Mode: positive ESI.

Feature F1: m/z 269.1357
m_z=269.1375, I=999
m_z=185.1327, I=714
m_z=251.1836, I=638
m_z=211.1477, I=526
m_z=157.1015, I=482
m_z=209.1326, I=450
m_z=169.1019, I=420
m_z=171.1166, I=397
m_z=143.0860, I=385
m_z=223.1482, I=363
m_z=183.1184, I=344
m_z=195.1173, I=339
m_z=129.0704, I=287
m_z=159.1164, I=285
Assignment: Ion formula probably C12H22NaO5+. The call may need more than this one scan. The spectrum may be mixed. Retention time: 583 s. CE 32.

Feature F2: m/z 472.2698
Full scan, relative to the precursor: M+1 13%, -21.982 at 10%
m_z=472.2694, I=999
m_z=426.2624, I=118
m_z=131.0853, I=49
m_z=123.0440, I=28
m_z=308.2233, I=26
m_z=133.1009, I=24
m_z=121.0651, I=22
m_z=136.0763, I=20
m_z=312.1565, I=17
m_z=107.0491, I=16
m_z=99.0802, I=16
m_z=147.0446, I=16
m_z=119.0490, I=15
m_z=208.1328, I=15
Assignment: Fragments: 308.2233 C18H30NO3+, 136.0763 C8H10NO+, 133.1009 C10H13+, 131.0853 C10H11+, 123.0440 C7H7O2+, 121.0651 C8H9O+. Ion C27H38NO6+, likely [M+H]+ of C27H37NO6; structure open. Class: Carboxylic acids and derivatives. Retention time: 591 s. CE 32.

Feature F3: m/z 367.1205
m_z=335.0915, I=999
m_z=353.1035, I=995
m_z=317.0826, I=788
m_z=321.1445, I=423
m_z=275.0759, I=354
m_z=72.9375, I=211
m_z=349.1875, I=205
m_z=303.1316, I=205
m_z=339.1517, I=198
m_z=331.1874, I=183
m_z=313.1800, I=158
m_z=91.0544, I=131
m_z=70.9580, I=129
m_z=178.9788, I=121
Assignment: By mass alone: 91.0544 C7H7+. The spectrum may be mixed. Retention time: 605 s. CE 32.

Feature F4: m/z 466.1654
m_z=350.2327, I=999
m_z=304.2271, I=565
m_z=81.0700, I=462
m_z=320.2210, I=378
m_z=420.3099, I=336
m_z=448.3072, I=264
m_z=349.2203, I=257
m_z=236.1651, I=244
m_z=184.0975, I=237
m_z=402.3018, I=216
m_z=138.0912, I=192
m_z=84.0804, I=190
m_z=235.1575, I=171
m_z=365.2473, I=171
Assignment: By mass alone: 138.0912 C8H12NO+, 84.0804 C5H10N+, 81.0700 C6H9+. The spectrum may be mixed. Retention time: 578 s. CE 32.

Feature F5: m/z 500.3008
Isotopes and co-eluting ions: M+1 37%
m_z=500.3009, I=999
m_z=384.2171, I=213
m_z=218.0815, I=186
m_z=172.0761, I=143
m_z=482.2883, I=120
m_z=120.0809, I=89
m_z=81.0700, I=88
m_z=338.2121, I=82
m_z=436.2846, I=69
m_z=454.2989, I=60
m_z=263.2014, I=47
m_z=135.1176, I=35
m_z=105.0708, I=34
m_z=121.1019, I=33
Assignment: Losses from the precursor: CH2O2 + H2O to 436.2846. Fragments: 384.2171 C23H30NO4+, 218.0815 C12H12NO3+, 172.0761 C11H10NO+, 120.0809 C8H10N+. Ion C29H42NO6+, likely [M+H]+ of C29H41NO6; structure open. Retention time: 611 s. CE 32.

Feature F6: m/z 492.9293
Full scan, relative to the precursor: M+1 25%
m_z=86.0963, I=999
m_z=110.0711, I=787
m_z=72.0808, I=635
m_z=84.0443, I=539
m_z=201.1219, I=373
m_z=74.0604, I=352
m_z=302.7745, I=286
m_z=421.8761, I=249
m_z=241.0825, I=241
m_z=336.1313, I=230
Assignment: By mass alone: 110.0711 C5H8N3+, 86.0963 C5H12N+, 72.0808 C4H10N+. Retention time: 535 s. CE 32.

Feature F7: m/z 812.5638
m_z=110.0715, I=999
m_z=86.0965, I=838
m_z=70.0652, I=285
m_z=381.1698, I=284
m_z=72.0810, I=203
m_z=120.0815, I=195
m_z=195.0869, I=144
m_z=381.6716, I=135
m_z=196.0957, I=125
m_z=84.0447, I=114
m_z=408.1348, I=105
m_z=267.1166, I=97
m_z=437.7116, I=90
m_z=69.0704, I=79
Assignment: By mass alone: 110.0715 C5H8N3+, 86.0965 C5H12N+, 70.0652 C4H8N+. The spectrum may be mixed. Retention time: 538 s. CE 32.

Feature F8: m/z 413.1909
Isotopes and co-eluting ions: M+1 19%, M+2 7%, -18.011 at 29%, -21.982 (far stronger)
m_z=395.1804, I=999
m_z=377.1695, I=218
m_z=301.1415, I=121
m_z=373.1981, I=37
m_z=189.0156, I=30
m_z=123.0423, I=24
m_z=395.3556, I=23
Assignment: Losses from the precursor: H2O to 395.1804, 2 H2O to 377.1695. Retention time: 594 s. CE 32.

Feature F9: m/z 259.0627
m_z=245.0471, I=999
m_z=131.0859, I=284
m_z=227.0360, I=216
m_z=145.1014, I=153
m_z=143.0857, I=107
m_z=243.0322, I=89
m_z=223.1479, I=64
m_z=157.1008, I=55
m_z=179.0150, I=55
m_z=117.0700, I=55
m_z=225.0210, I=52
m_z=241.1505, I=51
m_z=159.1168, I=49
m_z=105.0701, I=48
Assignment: By mass alone: 143.0857 C11H11+, 131.0859 C10H11+, 117.0700 C9H9+. The spectrum may be mixed. Retention time: 555 s. CE 32.

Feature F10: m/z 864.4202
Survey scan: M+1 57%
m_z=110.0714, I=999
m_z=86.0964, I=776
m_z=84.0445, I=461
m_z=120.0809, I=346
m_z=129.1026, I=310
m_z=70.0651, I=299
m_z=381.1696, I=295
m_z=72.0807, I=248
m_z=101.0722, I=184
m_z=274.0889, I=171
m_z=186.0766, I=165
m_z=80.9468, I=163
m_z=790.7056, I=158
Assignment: By mass alone: 110.0714 C5H8N3+, 86.0964 C5H12N+, 84.0445 C4H6NO+. Retention time: 545 s. CE 32.

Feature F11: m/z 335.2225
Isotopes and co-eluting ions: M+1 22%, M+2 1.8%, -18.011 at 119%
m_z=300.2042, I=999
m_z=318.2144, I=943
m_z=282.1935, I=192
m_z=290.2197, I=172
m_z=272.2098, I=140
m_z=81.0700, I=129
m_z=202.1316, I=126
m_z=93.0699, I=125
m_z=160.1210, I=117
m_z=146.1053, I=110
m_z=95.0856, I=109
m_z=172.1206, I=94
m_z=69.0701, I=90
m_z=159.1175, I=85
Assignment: By mass alone: 95.0856 C7H11+, 93.0699 C7H9+, 81.0700 C6H9+. Retention time: 575 s. CE 32.

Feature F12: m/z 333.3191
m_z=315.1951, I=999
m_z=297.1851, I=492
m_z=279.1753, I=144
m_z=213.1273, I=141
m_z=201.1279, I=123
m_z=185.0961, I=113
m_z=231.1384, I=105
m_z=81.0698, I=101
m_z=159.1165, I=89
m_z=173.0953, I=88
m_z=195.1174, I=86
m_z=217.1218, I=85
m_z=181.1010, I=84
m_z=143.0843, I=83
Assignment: By mass alone: 81.0698 C6H9+. The spectrum may be mixed. Retention time: 625 s. CE 32.

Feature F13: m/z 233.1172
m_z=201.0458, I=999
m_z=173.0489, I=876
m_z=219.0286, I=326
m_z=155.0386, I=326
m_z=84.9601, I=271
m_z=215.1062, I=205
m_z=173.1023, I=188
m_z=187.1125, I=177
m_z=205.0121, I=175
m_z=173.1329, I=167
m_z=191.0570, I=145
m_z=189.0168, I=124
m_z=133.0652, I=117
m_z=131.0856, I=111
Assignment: By mass alone: 173.1329 C13H17+, 131.0856 C10H11+. The spectrum may be mixed. Retention time: 625 s. CE 32.

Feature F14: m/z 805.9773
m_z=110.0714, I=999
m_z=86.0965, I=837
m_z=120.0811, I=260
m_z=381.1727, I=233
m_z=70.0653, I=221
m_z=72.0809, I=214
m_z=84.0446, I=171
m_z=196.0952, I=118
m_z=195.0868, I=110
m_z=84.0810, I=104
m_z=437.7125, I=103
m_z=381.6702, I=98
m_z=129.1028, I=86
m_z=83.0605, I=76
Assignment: By mass alone: 120.0811 C8H10N+, 110.0714 C5H8N3+, 86.0965 C5H12N+. The spectrum may be mixed. Retention time: 540 s. CE 32.

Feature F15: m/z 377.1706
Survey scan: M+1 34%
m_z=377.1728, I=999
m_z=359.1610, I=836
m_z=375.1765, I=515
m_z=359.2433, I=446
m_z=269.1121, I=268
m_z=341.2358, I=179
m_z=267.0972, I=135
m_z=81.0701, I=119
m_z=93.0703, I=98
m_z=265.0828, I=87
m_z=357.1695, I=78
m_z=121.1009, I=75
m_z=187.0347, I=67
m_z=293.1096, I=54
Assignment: Losses from the precursor: H2O to 359.1610. By mass alone: 121.1009 C9H13+, 93.0703 C7H9+, 81.0701 C6H9+. Retention time: 574 s. CE 32.

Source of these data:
MS platform: Thermo Q Exactive HF-X Orbitrap
Sample: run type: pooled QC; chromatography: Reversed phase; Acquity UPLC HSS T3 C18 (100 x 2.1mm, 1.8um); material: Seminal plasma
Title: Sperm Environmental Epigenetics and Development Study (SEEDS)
